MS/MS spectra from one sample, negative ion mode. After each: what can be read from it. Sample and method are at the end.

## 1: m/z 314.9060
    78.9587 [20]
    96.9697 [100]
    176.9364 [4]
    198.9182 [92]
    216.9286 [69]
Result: Reads as inorganic or metal-containing ion.

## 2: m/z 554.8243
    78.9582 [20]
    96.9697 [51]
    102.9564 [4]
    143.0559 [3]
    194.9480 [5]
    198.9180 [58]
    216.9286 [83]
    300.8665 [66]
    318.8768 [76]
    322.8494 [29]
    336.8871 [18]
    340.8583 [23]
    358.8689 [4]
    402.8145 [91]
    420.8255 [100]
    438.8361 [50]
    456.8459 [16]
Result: Reads as inorganic or metal-containing ion.

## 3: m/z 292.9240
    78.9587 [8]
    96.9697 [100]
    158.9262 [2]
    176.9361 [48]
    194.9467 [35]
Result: Reads as inorganic or metal-containing ion.

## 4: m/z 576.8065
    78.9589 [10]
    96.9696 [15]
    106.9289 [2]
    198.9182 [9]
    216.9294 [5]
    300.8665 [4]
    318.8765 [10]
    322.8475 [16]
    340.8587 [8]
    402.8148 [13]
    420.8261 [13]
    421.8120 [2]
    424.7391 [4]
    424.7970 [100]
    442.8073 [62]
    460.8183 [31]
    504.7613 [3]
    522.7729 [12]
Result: Reads as inorganic or metal-containing ion.

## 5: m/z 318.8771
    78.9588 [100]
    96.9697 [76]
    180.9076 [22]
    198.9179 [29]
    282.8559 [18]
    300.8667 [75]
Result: Reads as inorganic or metal-containing ion.

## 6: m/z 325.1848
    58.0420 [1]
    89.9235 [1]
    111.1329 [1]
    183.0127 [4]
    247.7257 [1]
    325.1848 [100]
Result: Best ion formula, uncertain: C18H29O3S-.
Candidates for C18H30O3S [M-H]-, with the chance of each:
  Dodecylbenzenesulfonic acid, CCCCCCCCCCCCc1ccc(S(=O)(=O)O)cc1, p=0.30
  not listed, p=0.70
Annotated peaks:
  183.0127 C8H7O3S-
  325.1848 C18H29O3S- precursor

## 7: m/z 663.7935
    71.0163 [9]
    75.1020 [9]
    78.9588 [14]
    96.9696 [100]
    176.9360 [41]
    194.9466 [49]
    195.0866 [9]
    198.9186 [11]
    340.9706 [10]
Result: Reads as inorganic or metal-containing ion.

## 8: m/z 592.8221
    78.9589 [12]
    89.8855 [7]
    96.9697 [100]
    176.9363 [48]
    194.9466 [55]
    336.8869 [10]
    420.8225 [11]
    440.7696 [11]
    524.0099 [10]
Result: Reads as inorganic or metal-containing ion.

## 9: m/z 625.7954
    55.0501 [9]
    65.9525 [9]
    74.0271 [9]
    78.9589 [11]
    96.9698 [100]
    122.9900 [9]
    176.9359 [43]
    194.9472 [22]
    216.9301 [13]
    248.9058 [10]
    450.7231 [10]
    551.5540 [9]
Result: Reads as inorganic or metal-containing ion.

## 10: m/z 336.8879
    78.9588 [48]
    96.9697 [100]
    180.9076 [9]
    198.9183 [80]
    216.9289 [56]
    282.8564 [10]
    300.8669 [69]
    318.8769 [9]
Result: Reads as inorganic or metal-containing ion.

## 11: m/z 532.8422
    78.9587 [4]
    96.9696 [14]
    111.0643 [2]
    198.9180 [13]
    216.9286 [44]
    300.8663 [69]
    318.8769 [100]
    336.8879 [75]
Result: Reads as inorganic or metal-containing ion.

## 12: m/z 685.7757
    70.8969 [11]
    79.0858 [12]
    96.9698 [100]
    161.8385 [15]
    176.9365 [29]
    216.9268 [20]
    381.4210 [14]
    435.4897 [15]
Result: Reads as inorganic or metal-containing ion.

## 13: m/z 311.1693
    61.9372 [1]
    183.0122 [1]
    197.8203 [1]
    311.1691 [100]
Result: [M-H]- of C17H28O3S; a weak lead is C11-LAS, CCCCCCC(CCCC)c1ccc(S(=O)(=O)O)cc1 or something close to it.

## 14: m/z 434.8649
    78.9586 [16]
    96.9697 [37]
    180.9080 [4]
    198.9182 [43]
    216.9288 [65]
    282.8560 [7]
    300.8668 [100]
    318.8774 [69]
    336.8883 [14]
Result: Reads as inorganic or metal-containing ion.

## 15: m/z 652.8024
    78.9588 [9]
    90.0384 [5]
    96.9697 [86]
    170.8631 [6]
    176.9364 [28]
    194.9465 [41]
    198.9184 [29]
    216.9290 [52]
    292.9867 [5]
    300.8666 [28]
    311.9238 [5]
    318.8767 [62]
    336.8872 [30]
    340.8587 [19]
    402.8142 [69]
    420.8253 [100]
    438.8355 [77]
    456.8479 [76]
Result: Reads as inorganic or metal-containing ion.

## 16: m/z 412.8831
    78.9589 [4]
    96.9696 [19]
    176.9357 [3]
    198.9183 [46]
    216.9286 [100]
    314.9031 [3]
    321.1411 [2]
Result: Reads as inorganic or metal-containing ion.

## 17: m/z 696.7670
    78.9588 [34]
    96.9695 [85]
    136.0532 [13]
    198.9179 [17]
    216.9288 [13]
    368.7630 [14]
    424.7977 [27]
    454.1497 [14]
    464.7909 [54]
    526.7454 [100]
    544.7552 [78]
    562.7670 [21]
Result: Reads as inorganic or metal-containing ion.

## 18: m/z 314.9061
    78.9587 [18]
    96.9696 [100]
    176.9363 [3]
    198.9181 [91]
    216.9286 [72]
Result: Reads as inorganic or metal-containing ion.

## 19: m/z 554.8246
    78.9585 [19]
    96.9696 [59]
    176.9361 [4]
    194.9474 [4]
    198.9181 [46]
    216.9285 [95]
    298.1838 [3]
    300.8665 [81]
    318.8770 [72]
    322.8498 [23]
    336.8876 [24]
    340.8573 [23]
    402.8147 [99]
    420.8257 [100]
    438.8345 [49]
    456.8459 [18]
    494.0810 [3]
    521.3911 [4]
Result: Reads as inorganic or metal-containing ion.

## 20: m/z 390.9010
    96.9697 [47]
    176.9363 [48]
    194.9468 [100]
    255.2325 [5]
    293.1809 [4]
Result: Reads as inorganic or metal-containing ion.

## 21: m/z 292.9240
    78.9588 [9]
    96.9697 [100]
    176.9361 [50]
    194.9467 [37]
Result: Reads as inorganic or metal-containing ion.

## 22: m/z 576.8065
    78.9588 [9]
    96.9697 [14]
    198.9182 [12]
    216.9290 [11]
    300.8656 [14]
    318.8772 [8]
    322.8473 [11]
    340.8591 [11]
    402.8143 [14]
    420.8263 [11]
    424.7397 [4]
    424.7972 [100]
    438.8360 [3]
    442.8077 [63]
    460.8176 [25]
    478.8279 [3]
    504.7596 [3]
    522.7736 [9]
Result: Reads as inorganic or metal-containing ion.

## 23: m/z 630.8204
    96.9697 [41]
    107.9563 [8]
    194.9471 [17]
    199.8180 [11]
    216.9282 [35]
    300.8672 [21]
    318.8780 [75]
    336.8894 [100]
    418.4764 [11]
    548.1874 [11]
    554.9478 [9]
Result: Reads as inorganic or metal-containing ion.

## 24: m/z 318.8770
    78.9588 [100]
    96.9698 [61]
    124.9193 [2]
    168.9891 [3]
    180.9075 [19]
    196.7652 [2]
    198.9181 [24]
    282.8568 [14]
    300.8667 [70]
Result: Reads as inorganic or metal-containing ion.

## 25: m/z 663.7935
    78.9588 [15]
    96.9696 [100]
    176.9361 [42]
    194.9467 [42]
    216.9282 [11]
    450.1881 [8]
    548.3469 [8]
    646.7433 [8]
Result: Reads as inorganic or metal-containing ion.

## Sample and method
Organism or sample type: Homo sapiens
Instrument: Thermo Q Exactive Orbitrap
Sample metadata: strain: LNCaP AI; method: negative polarity, reversed-phase C18; extract: butanol-methanol (1:1); material: LNCaP AI cells; chromatography: Reversed phase; Acquity CSH C18 (100 x 2.1mm, 1.7um)
Project: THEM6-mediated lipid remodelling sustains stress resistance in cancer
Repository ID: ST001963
